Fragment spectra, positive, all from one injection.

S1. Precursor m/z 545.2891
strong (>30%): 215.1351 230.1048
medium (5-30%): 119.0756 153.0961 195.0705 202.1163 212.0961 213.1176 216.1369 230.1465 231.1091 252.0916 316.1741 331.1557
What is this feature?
Best ion formula, uncertain: C23H41N6O9+. This scan alone may not settle the call. Elutes at 63 s.

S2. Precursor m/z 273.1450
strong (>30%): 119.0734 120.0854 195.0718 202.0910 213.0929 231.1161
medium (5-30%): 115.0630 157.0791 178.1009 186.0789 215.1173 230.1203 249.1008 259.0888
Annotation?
Formula: undetermined. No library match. Elutes at 68 s.

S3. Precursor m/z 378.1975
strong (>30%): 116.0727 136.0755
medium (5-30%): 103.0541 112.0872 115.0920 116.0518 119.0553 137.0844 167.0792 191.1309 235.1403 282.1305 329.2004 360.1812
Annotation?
Fragments with one fitting formula: 103.0541 C8H7+. Formula: undetermined. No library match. Elutes at 89 s.

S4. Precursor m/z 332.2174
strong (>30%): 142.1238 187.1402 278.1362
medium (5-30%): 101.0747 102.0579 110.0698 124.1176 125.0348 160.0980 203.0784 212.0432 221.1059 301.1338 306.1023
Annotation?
Fragments with one fitting formula: 142.1238 C8H16NO+. Formula: undetermined. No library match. Elutes at 117 s.

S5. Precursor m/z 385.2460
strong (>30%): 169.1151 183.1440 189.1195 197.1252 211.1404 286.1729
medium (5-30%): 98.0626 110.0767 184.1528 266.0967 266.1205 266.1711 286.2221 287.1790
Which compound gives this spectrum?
Composition C18H33N4O5+; not identified further. This scan alone may not settle the call. Much of the strong signal is not assigned to this ion. Elutes at 135 s.

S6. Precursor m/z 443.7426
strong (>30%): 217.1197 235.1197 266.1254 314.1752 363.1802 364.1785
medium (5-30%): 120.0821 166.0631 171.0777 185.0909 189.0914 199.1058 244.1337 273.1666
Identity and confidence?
Fragments with one fitting formula: 120.0821 C8H10N+. Possible markers: 120.0821 (phenylalanine immonium). Formula: undetermined. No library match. Elutes at 149 s.

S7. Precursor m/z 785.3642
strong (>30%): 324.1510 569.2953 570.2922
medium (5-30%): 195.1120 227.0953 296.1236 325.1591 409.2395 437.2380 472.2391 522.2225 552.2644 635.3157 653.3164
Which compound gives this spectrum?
Best ion formula, uncertain: C33H53N8O14+. Confidence 0.59. Elutes at 151 s.
Peak assignments: 195.1120 = C10H15N2O2+; 653.3164 = C29H45N6O11+

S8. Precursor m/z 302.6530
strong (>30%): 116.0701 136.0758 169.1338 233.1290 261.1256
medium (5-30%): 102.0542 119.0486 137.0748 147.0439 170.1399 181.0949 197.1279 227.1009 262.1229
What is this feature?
Fragments with one fitting formula: 102.0542 C4H8NO2+. Formula: undetermined. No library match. Elutes at 166 s.

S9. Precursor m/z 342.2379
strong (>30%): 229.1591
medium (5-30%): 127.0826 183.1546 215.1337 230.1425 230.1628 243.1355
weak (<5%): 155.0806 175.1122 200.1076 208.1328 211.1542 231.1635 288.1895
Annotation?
Tentatively diprotin A, CCC(C)C(N)C(=O)N1CCCC1C(=O)NC(C(=O)O)C(C)CC or a related isomer (C17H31N3O4, [M+H]+). Confidence 0.58. Elutes at 176 s.
Possible structures for C17H31N3O4 [M+H]+ (probability): diprotin A, CCC(C)C(N)C(=O)N1CCCC1C(=O)NC(C(=O)O)C(C)CC 41%; other 59%
Peak assignments: 155.0806 = C7H11N2O2+; 175.1122 = C12H15O+; 229.1591 = C16H21O+; 243.1355 = C11H19N2O4+ loss of C6H13N

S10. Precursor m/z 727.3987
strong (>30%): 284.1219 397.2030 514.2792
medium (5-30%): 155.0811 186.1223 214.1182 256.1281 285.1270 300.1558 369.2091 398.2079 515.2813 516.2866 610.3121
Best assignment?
Formula: undetermined. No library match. Elutes at 184 s.

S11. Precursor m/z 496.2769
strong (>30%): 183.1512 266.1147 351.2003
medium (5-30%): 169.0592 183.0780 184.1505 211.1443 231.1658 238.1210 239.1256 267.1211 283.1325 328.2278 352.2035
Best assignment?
C23H38N5O7+; most likely C23H37N5O7 as [M+H]+. No structure assigned. Likely class: Polypeptides. Confidence 0.96. Elutes at 189 s.
Possible structures for C23H37N5O7 [M+H]+ (probability): CCC(C)C(NC(=O)C1CCCN1C(=O)CNC(=O)C1CCC(=O)N1)C(=O)NC(C(=O)O)C(C)C (in silico) 15%; CC(C)CC(NC(=O)C1CCCN1C(=O)CNC(=O)C1CCC(=O)N1)C(=O)NC(C(=O)O)C(C)C (in silico) 4%; other 81%
Peak assignments: 183.0780 = C8H11N2O3+; 211.1443 = C11H19N2O2+; 266.1147 = C12H16N3O4+; 328.2278 = C21H30NO2+

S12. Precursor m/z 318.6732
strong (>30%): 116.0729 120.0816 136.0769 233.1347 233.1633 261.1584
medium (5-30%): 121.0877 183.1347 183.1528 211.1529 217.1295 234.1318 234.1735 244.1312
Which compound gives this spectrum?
Formula: undetermined. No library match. Elutes at 207 s.

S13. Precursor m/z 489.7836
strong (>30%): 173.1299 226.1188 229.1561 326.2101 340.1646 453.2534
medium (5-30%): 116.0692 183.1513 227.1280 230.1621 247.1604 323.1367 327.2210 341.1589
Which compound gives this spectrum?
Formula: undetermined. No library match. Elutes at 214 s.

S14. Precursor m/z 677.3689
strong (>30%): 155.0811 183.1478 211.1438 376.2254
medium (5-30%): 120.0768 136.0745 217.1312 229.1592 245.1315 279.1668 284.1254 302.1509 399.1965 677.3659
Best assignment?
C36H49N6O7+; most likely C36H48N6O7 as [M+H]+. No structure assigned. Confidence 0.89. Elutes at 239 s.
Possible structures for C36H48N6O7 [M+H]+ (probability): CC(C)CC(NC(=O)C1CCCN1C(=O)C(Cc1ccccc1)NC(=O)C1CCCN1C(=O)CN)C(=O)NC(Cc1ccccc1)C(=O)O (in silico) 7%; CCC(C)C(NC(=O)C1CCCN1C(=O)C(Cc1ccccc1)NC(=O)C1CCCN1C(=O)CN)C(=O)NC(Cc1ccccc1)C(=O)O (in silico) 4%; other 89%
Peak assignments: 120.0768 = C3H10N3O2+; 155.0811 = C7H11N2O2+; 211.1438 = C11H19N2O2+; 229.1592 = C16H21O+; 245.1315 = C19H17+; 279.1668 = C10H23N4O5+; 284.1254 = C12H18N3O5+; 302.1509 = C16H20N3O3+; 677.3659 = precursor

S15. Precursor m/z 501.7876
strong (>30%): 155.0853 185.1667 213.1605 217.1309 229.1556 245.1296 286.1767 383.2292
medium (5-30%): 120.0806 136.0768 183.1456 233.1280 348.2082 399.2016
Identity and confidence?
Fragments with one fitting formula: 136.0768 C8H10NO+, 120.0806 C8H10N+. Possible markers: 136.0768 (tyrosine immonium). Formula: undetermined. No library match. Elutes at 239 s.

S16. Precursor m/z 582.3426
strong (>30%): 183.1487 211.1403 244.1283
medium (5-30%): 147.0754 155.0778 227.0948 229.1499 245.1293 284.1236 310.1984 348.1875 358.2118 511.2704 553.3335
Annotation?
Fragments with one fitting formula: 147.0754 C5H11N2O3+. Formula: undetermined. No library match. Elutes at 245 s.

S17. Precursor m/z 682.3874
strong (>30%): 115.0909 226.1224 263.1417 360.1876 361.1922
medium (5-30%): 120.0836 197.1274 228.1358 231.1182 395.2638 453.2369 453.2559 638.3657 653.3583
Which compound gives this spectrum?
Formula: undetermined. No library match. Elutes at 246 s.

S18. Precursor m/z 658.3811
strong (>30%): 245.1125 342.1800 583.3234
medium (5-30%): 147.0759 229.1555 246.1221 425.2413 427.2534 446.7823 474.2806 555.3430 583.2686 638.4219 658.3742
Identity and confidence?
Fragments with one fitting formula: 147.0759 C5H11N2O3+. Formula: undetermined. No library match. Elutes at 252 s.

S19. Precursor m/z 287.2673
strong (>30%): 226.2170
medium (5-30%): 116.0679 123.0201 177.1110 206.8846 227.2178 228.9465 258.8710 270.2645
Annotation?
Formula candidates: C16H35N2O2+ (score 0.16, explains 50%). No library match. Elutes at 285 s.

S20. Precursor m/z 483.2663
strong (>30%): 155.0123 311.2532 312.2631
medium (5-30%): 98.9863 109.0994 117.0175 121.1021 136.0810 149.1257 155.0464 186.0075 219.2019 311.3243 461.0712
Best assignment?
Fragments with one fitting formula: 121.1021 C9H13+. Formula: undetermined. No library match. Elutes at 342 s.

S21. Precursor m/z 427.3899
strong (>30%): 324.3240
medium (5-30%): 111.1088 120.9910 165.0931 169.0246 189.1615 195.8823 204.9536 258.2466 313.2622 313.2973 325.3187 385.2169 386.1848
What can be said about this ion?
C25H51N2O3+; most likely C25H50N2O3 as [M+H]+. No structure assigned. Confidence 0.73. Elutes at 394 s.
Possible structures for C25H50N2O3 [M+H]+ (probability): carboxymethyl-dimethyl-[3-(octadecanoylamino)propyl]azanium, CCCCCCCCCCCCCCCCCC(=O)NCCC[N+](C)(C)CC(=O)[O-] 46%; CC(C)CCCCCCCCCCCCCCC(=O)NCCC[N+](C)(C)CC(=O)[O-] 6%; other 48%
Peak assignments: 189.1615 = C9H21N2O2+; 324.3240 = C21H42NO+

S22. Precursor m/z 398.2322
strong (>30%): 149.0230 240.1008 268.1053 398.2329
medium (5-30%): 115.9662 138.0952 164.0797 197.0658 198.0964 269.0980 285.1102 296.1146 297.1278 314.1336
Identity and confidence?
[M+H]+ of C24H31NO4; best candidate, uncertain: Diethylamino hydroxybenzoyl hexyl benzoate, CCCCCCOC(=O)c1ccccc1C(=O)c1ccc(N(CC)CC)cc1O. Elutes at 433 s.

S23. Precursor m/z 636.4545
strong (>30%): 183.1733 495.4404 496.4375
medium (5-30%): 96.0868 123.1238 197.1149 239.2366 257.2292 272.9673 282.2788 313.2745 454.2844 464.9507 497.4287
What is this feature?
C33H67NO8P+; most likely C33H66NO8P as [M+H]+. No structure assigned. Confidence 0.75. Elutes at 526 s.
Peak assignments: 183.1733 = C12H23O+; 239.2366 = C16H31O+; 282.2788 = C18H36NO+; 313.2745 = C19H37O3+; 495.4404 = C31H59O4+; 496.4375 = C30H58NO4+

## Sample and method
Organism: Vibrio mediterranei and Vibrio coralliilyticus
Mass spectrometer: maXis
Study design: Oculina patagonica corals and the pathogens Vibrio mediterranei and Vibrio coralliilyticus were studied alone and together, in petri-dish cultures and in coral experiments at 20 and 28 °C. Corals were uninfected, infected, or exposed to vibrios enclosed in dialysis membranes. The aim was to see how Vibrio competition changes coral metabolomes.
This injection: method: C18 reversed phase, ESI positive, maXis Q-TOF; setting: 28 °C; material: bacterial culture; treatment: coculture
Data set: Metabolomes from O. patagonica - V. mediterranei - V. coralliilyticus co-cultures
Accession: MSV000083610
